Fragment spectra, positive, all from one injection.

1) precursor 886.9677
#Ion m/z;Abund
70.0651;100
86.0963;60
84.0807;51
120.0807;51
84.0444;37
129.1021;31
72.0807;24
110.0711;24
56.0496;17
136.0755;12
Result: Small ions: 136.0755 C8H10NO+, 120.0807 C8H10N+, 110.0711 C5H8N3+, 86.0963 C5H12N+, 84.0807 C5H10N+, 84.0444 C4H6NO+, 72.0807 C4H10N+, 70.0651 C4H8N+, 56.0496 C3H6N+. Possible markers: 120.0807 (phenylalanine immonium), 110.0711 (histidine immonium), 86.0963 (leucine or isoleucine immonium). No formula scored well. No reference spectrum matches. RT = 318 s

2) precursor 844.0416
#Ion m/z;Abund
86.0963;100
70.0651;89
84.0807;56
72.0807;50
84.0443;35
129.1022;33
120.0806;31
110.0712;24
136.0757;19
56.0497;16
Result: Small ions: 136.0757 C8H10NO+, 120.0806 C8H10N+, 110.0712 C5H8N3+, 86.0963 C5H12N+, 84.0807 C5H10N+, 84.0443 C4H6NO+, 72.0807 C4H10N+, 70.0651 C4H8N+, 56.0497 C3H6N+. Possible markers: 136.0757 (tyrosine immonium), 120.0806 (phenylalanine immonium), 110.0712 (histidine immonium). No formula scored well. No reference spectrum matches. RT = 313 s

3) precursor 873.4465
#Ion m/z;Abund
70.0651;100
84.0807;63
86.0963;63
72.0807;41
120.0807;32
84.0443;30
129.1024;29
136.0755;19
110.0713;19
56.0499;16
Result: Small ions: 136.0755 C8H10NO+, 120.0807 C8H10N+, 110.0713 C5H8N3+, 86.0963 C5H12N+, 84.0807 C5H10N+, 84.0443 C4H6NO+, 72.0807 C4H10N+, 70.0651 C4H8N+, 56.0499 C3H6N+. Possible markers: 136.0755 (tyrosine immonium), 120.0807 (phenylalanine immonium), 110.0713 (histidine immonium). No formula scored well. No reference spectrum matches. RT = 325 s

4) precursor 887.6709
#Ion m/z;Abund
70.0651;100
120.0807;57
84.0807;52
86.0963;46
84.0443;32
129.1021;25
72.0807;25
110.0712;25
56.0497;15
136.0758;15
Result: Small ions: 136.0758 C8H10NO+, 120.0807 C8H10N+, 110.0712 C5H8N3+, 86.0963 C5H12N+, 84.0807 C5H10N+, 84.0443 C4H6NO+, 72.0807 C4H10N+, 70.0651 C4H8N+, 56.0497 C3H6N+. Possible markers: 120.0807 (phenylalanine immonium), 110.0712 (histidine immonium), 86.0963 (leucine or isoleucine immonium). No formula scored well. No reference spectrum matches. RT = 320 s

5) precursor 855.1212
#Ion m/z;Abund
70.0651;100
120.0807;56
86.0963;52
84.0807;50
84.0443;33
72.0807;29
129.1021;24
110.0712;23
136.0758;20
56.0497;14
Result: Small ions: 136.0758 C8H10NO+, 120.0807 C8H10N+, 110.0712 C5H8N3+, 86.0963 C5H12N+, 84.0807 C5H10N+, 84.0443 C4H6NO+, 72.0807 C4H10N+, 70.0651 C4H8N+, 56.0497 C3H6N+. Possible markers: 136.0758 (tyrosine immonium), 120.0807 (phenylalanine immonium), 110.0712 (histidine immonium). No formula scored well. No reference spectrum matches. RT = 318 s

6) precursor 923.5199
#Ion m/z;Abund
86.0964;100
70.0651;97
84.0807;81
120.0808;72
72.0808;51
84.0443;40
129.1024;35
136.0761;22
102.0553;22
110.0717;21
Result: Small ions: 136.0761 C8H10NO+, 120.0808 C8H10N+, 102.0553 C4H8NO2+, 86.0964 C5H12N+, 84.0807 C5H10N+, 84.0443 C4H6NO+, 72.0808 C4H10N+, 70.0651 C4H8N+. Possible markers: 136.0761 (tyrosine immonium), 120.0808 (phenylalanine immonium), 86.0964 (leucine or isoleucine immonium). No formula scored well. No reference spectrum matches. RT = 334 s

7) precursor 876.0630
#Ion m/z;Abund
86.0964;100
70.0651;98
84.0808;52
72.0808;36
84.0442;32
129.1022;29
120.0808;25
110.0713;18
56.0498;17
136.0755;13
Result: Small ions: 136.0755 C8H10NO+, 120.0808 C8H10N+, 110.0713 C5H8N3+, 86.0964 C5H12N+, 84.0808 C5H10N+, 84.0442 C4H6NO+, 72.0808 C4H10N+, 70.0651 C4H8N+, 56.0498 C3H6N+. Possible markers: 120.0808 (phenylalanine immonium), 110.0713 (histidine immonium), 86.0964 (leucine or isoleucine immonium). No formula scored well. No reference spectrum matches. RT = 337 s

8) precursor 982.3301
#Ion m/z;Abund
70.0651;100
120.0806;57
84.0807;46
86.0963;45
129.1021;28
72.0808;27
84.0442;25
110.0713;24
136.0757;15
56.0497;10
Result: Small ions: 136.0757 C8H10NO+, 120.0806 C8H10N+, 110.0713 C5H8N3+, 86.0963 C5H12N+, 84.0807 C5H10N+, 84.0442 C4H6NO+, 72.0808 C4H10N+, 70.0651 C4H8N+, 56.0497 C3H6N+. Possible markers: 136.0757 (tyrosine immonium), 120.0806 (phenylalanine immonium), 110.0713 (histidine immonium). No formula scored well. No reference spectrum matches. RT = 322 s

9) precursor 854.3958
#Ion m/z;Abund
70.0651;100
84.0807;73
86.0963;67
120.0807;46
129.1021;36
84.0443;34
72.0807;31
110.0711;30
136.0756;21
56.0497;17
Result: Small ions: 136.0756 C8H10NO+, 120.0807 C8H10N+, 110.0711 C5H8N3+, 86.0963 C5H12N+, 84.0807 C5H10N+, 84.0443 C4H6NO+, 72.0807 C4H10N+, 70.0651 C4H8N+, 56.0497 C3H6N+. Possible markers: 136.0756 (tyrosine immonium), 120.0807 (phenylalanine immonium), 110.0711 (histidine immonium). No formula scored well. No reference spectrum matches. RT = 320 s

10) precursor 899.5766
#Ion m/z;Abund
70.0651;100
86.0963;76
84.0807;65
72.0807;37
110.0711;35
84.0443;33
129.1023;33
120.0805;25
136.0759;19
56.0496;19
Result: Small ions: 136.0759 C8H10NO+, 120.0805 C8H10N+, 110.0711 C5H8N3+, 86.0963 C5H12N+, 84.0807 C5H10N+, 84.0443 C4H6NO+, 72.0807 C4H10N+, 70.0651 C4H8N+, 56.0496 C3H6N+. Possible markers: 136.0759 (tyrosine immonium), 120.0805 (phenylalanine immonium), 110.0711 (histidine immonium). No formula scored well. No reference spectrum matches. RT = 315 s

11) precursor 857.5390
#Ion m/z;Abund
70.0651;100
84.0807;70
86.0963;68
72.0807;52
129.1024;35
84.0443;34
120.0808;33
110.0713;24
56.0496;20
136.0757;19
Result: Small ions: 136.0757 C8H10NO+, 120.0808 C8H10N+, 110.0713 C5H8N3+, 86.0963 C5H12N+, 84.0807 C5H10N+, 84.0443 C4H6NO+, 72.0807 C4H10N+, 70.0651 C4H8N+, 56.0496 C3H6N+. Possible markers: 136.0757 (tyrosine immonium), 120.0808 (phenylalanine immonium), 110.0713 (histidine immonium). No formula scored well. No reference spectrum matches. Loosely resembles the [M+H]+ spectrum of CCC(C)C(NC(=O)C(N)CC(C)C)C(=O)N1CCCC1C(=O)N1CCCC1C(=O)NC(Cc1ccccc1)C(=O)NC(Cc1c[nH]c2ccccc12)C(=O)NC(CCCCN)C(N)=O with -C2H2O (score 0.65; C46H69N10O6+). RT = 323 s

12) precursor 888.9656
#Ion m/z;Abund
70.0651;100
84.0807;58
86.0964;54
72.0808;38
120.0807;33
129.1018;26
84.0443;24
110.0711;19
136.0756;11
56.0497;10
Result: Small ions: 136.0756 C8H10NO+, 120.0807 C8H10N+, 110.0711 C5H8N3+, 86.0964 C5H12N+, 84.0807 C5H10N+, 84.0443 C4H6NO+, 72.0808 C4H10N+, 70.0651 C4H8N+, 56.0497 C3H6N+. Possible markers: 120.0807 (phenylalanine immonium), 110.0711 (histidine immonium), 86.0964 (leucine or isoleucine immonium). No formula scored well. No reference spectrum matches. RT = 345 s

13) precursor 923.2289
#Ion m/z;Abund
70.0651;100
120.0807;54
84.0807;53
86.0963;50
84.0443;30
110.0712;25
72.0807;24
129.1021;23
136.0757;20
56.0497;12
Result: Small ions: 136.0757 C8H10NO+, 120.0807 C8H10N+, 110.0712 C5H8N3+, 86.0963 C5H12N+, 84.0807 C5H10N+, 84.0443 C4H6NO+, 72.0807 C4H10N+, 70.0651 C4H8N+, 56.0497 C3H6N+. Possible markers: 136.0757 (tyrosine immonium), 120.0807 (phenylalanine immonium), 110.0712 (histidine immonium). No formula scored well. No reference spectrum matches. RT = 320 s

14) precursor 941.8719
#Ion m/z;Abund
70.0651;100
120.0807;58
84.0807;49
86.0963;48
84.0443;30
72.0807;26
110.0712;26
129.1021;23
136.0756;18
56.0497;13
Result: Small ions: 136.0756 C8H10NO+, 120.0807 C8H10N+, 110.0712 C5H8N3+, 86.0963 C5H12N+, 84.0807 C5H10N+, 84.0443 C4H6NO+, 72.0807 C4H10N+, 70.0651 C4H8N+, 56.0497 C3H6N+. Possible markers: 136.0756 (tyrosine immonium), 120.0807 (phenylalanine immonium), 110.0712 (histidine immonium). No formula scored well. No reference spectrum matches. RT = 314 s

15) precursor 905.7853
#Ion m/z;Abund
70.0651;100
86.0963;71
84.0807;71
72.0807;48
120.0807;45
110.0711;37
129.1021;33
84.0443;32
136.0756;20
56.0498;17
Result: Small ions: 136.0756 C8H10NO+, 120.0807 C8H10N+, 110.0711 C5H8N3+, 86.0963 C5H12N+, 84.0807 C5H10N+, 84.0443 C4H6NO+, 72.0807 C4H10N+, 70.0651 C4H8N+, 56.0498 C3H6N+. Possible markers: 136.0756 (tyrosine immonium), 120.0807 (phenylalanine immonium), 110.0711 (histidine immonium). No formula scored well. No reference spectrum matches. RT = 339 s

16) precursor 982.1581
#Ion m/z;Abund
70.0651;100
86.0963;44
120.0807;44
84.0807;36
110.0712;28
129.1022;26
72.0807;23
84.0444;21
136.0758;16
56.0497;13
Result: Small ions: 136.0758 C8H10NO+, 120.0807 C8H10N+, 110.0712 C5H8N3+, 86.0963 C5H12N+, 84.0807 C5H10N+, 84.0444 C4H6NO+, 72.0807 C4H10N+, 70.0651 C4H8N+, 56.0497 C3H6N+. Possible markers: 136.0758 (tyrosine immonium), 120.0807 (phenylalanine immonium), 110.0712 (histidine immonium). No formula scored well. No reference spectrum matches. RT = 322 s

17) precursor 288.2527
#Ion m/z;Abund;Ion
88.0756;100;C4H10NO+
288.2527;51;C16H34NO3+ precursor
227.2004;33;C14H27O2+ (C2H7NO lost)
70.0650;28;C4H8N+
106.0861;19;C4H12NO2+
57.0700;16;C4H9+
186.7857;7;
71.0857;6;C5H11+
72.9990;6;
213.2372;6;
Result: Ion C16H34NO3+, likely [M+H]+ of C16H33NO3; structure open. Likely class: Fatty Acyls. RT = 370 s.
Structure candidates for C16H33NO3 [M+H]+, most likely first: Lauryl diethanolamide, CCCCCCCCCCCC(=O)N(CCO)CCO 30% | 2-(2-hydroxyethylamino)ethyl dodecanoate, CCCCCCCCCCCC(=O)OCCNCCO 6% | none of these 64%

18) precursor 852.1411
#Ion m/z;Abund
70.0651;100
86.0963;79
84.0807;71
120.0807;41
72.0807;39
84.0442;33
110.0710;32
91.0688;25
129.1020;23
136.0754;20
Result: Small ions: 136.0754 C8H10NO+, 120.0807 C8H10N+, 110.0710 C5H8N3+, 86.0963 C5H12N+, 84.0807 C5H10N+, 84.0442 C4H6NO+, 72.0807 C4H10N+, 70.0651 C4H8N+. Possible markers: 136.0754 (tyrosine immonium), 120.0807 (phenylalanine immonium), 110.0710 (histidine immonium). No formula scored well. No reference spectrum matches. RT = 316 s

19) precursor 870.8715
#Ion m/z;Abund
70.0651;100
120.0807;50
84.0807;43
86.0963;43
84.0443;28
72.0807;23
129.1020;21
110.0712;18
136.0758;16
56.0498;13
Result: Small ions: 136.0758 C8H10NO+, 120.0807 C8H10N+, 110.0712 C5H8N3+, 86.0963 C5H12N+, 84.0807 C5H10N+, 84.0443 C4H6NO+, 72.0807 C4H10N+, 70.0651 C4H8N+, 56.0498 C3H6N+. Possible markers: 136.0758 (tyrosine immonium), 120.0807 (phenylalanine immonium), 110.0712 (histidine immonium). No formula scored well. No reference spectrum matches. RT = 321 s

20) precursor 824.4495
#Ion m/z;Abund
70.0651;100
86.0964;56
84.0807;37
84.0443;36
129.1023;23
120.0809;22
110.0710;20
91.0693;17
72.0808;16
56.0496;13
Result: Small ions: 120.0809 C8H10N+, 110.0710 C5H8N3+, 86.0964 C5H12N+, 84.0807 C5H10N+, 84.0443 C4H6NO+, 72.0808 C4H10N+, 70.0651 C4H8N+, 56.0496 C3H6N+. Possible markers: 120.0809 (phenylalanine immonium), 110.0710 (histidine immonium), 86.0964 (leucine or isoleucine immonium). No formula scored well. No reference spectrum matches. RT = 325 s

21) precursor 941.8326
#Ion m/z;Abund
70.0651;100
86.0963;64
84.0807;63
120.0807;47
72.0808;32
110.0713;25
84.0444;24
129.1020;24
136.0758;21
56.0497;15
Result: Small ions: 136.0758 C8H10NO+, 120.0807 C8H10N+, 110.0713 C5H8N3+, 86.0963 C5H12N+, 84.0807 C5H10N+, 84.0444 C4H6NO+, 72.0808 C4H10N+, 70.0651 C4H8N+, 56.0497 C3H6N+. Possible markers: 136.0758 (tyrosine immonium), 120.0807 (phenylalanine immonium), 110.0713 (histidine immonium). No formula scored well. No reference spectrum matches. RT = 323 s

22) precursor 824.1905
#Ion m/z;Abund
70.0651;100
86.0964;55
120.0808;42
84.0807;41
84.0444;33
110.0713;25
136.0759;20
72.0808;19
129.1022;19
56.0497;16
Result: Small ions: 136.0759 C8H10NO+, 120.0808 C8H10N+, 110.0713 C5H8N3+, 86.0964 C5H12N+, 84.0807 C5H10N+, 84.0444 C4H6NO+, 72.0808 C4H10N+, 70.0651 C4H8N+, 56.0497 C3H6N+. Possible markers: 136.0759 (tyrosine immonium), 120.0808 (phenylalanine immonium), 110.0713 (histidine immonium). No formula scored well. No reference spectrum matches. RT = 321 s

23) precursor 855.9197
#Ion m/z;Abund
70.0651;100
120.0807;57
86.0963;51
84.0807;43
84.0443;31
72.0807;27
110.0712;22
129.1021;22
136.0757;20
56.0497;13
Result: Small ions: 136.0757 C8H10NO+, 120.0807 C8H10N+, 110.0712 C5H8N3+, 86.0963 C5H12N+, 84.0807 C5H10N+, 84.0443 C4H6NO+, 72.0807 C4H10N+, 70.0651 C4H8N+, 56.0497 C3H6N+. Possible markers: 136.0757 (tyrosine immonium), 120.0807 (phenylalanine immonium), 110.0712 (histidine immonium). No formula scored well. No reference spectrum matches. RT = 315 s

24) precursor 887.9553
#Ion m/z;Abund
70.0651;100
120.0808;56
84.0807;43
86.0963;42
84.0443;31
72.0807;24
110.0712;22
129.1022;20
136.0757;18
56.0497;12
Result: Small ions: 136.0757 C8H10NO+, 120.0808 C8H10N+, 110.0712 C5H8N3+, 86.0963 C5H12N+, 84.0807 C5H10N+, 84.0443 C4H6NO+, 72.0807 C4H10N+, 70.0651 C4H8N+, 56.0497 C3H6N+. Possible markers: 136.0757 (tyrosine immonium), 120.0808 (phenylalanine immonium), 110.0712 (histidine immonium). No formula scored well. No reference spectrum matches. RT = 319 s

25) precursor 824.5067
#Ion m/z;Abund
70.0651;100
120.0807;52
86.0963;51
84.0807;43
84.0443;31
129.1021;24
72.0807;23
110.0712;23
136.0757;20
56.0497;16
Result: Small ions: 136.0757 C8H10NO+, 120.0807 C8H10N+, 110.0712 C5H8N3+, 86.0963 C5H12N+, 84.0807 C5H10N+, 84.0443 C4H6NO+, 72.0807 C4H10N+, 70.0651 C4H8N+, 56.0497 C3H6N+. Possible markers: 136.0757 (tyrosine immonium), 120.0807 (phenylalanine immonium), 110.0712 (histidine immonium). No formula scored well. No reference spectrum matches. RT = 314 s

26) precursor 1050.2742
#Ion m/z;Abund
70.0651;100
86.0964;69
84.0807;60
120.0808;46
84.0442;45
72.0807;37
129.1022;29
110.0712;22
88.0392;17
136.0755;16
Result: Small ions: 136.0755 C8H10NO+, 120.0808 C8H10N+, 110.0712 C5H8N3+, 88.0392 C3H6NO2+, 86.0964 C5H12N+, 84.0807 C5H10N+, 84.0442 C4H6NO+, 72.0807 C4H10N+, 70.0651 C4H8N+. Possible markers: 136.0755 (tyrosine immonium), 120.0808 (phenylalanine immonium), 110.0712 (histidine immonium). No formula scored well. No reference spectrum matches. RT = 324 s

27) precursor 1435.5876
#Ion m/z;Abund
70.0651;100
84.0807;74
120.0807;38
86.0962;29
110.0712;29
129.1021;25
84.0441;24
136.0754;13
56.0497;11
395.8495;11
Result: Small ions: 136.0754 C8H10NO+, 120.0807 C8H10N+, 110.0712 C5H8N3+, 86.0962 C5H12N+, 84.0807 C5H10N+, 84.0441 C4H6NO+, 70.0651 C4H8N+, 56.0497 C3H6N+. Possible markers: 120.0807 (phenylalanine immonium), 110.0712 (histidine immonium), 86.0962 (leucine or isoleucine immonium). No formula scored well. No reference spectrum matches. RT = 442 s

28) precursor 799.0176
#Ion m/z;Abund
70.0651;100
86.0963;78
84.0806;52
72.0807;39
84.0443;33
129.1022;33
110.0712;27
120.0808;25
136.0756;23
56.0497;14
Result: Small ions: 136.0756 C8H10NO+, 120.0808 C8H10N+, 110.0712 C5H8N3+, 86.0963 C5H12N+, 84.0806 C5H10N+, 84.0443 C4H6NO+, 72.0807 C4H10N+, 70.0651 C4H8N+, 56.0497 C3H6N+. Possible markers: 136.0756 (tyrosine immonium), 120.0808 (phenylalanine immonium), 110.0712 (histidine immonium). No formula scored well. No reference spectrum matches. RT = 323 s

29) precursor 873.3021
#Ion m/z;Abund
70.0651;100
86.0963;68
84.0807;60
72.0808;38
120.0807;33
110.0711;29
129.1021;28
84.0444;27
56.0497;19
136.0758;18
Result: Small ions: 136.0758 C8H10NO+, 120.0807 C8H10N+, 110.0711 C5H8N3+, 86.0963 C5H12N+, 84.0807 C5H10N+, 84.0444 C4H6NO+, 72.0808 C4H10N+, 70.0651 C4H8N+, 56.0497 C3H6N+. Possible markers: 136.0758 (tyrosine immonium), 120.0807 (phenylalanine immonium), 110.0711 (histidine immonium). No formula scored well. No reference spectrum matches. RT = 313 s

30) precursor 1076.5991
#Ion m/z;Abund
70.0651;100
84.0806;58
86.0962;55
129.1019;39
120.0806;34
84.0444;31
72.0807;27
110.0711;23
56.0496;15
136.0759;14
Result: Small ions: 136.0759 C8H10NO+, 120.0806 C8H10N+, 110.0711 C5H8N3+, 86.0962 C5H12N+, 84.0806 C5H10N+, 84.0444 C4H6NO+, 72.0807 C4H10N+, 70.0651 C4H8N+, 56.0496 C3H6N+. Possible markers: 120.0806 (phenylalanine immonium), 110.0711 (histidine immonium), 86.0962 (leucine or isoleucine immonium). No formula scored well. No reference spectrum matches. RT = 315 s

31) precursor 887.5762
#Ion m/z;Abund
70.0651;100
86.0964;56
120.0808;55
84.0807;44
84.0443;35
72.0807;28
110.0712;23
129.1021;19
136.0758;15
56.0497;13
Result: Small ions: 136.0758 C8H10NO+, 120.0808 C8H10N+, 110.0712 C5H8N3+, 86.0964 C5H12N+, 84.0807 C5H10N+, 84.0443 C4H6NO+, 72.0807 C4H10N+, 70.0651 C4H8N+, 56.0497 C3H6N+. Possible markers: 136.0758 (tyrosine immonium), 120.0808 (phenylalanine immonium), 110.0712 (histidine immonium). No formula scored well. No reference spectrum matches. RT = 323 s

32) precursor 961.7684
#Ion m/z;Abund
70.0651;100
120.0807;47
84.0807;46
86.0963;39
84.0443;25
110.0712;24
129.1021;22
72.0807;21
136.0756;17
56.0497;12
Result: Small ions: 136.0756 C8H10NO+, 120.0807 C8H10N+, 110.0712 C5H8N3+, 86.0963 C5H12N+, 84.0807 C5H10N+, 84.0443 C4H6NO+, 72.0807 C4H10N+, 70.0651 C4H8N+, 56.0497 C3H6N+. Possible markers: 136.0756 (tyrosine immonium), 120.0807 (phenylalanine immonium), 110.0712 (histidine immonium). No formula scored well. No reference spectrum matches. RT = 318 s

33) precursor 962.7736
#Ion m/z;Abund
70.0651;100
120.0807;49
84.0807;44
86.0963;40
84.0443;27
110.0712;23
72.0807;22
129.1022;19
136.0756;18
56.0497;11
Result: Small ions: 136.0756 C8H10NO+, 120.0807 C8H10N+, 110.0712 C5H8N3+, 86.0963 C5H12N+, 84.0807 C5H10N+, 84.0443 C4H6NO+, 72.0807 C4H10N+, 70.0651 C4H8N+, 56.0497 C3H6N+. Possible markers: 136.0756 (tyrosine immonium), 120.0807 (phenylalanine immonium), 110.0712 (histidine immonium). No formula scored well. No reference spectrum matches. RT = 316 s

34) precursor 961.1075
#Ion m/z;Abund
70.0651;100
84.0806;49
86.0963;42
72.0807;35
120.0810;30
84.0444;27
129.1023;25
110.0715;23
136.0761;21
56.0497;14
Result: Small ions: 136.0761 C8H10NO+, 120.0810 C8H10N+, 110.0715 C5H8N3+, 86.0963 C5H12N+, 84.0806 C5H10N+, 84.0444 C4H6NO+, 72.0807 C4H10N+, 70.0651 C4H8N+, 56.0497 C3H6N+. Possible markers: 136.0761 (tyrosine immonium), 120.0810 (phenylalanine immonium), 110.0715 (histidine immonium). No formula scored well. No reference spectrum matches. RT = 325 s

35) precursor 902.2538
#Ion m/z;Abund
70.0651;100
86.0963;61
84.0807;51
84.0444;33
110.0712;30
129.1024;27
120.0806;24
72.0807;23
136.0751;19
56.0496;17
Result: Small ions: 136.0751 C8H10NO+, 120.0806 C8H10N+, 110.0712 C5H8N3+, 86.0963 C5H12N+, 84.0807 C5H10N+, 84.0444 C4H6NO+, 72.0807 C4H10N+, 70.0651 C4H8N+, 56.0496 C3H6N+. Possible markers: 136.0751 (tyrosine immonium), 120.0806 (phenylalanine immonium), 110.0712 (histidine immonium). No formula scored well. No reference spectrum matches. RT = 314 s

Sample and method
Species: Mus musculus
Mass spectrometer: Q Exactive
Material: feces
Extract: 70% methanol
Genotype: wild type
Title: BAAT knockout mouse metabolome
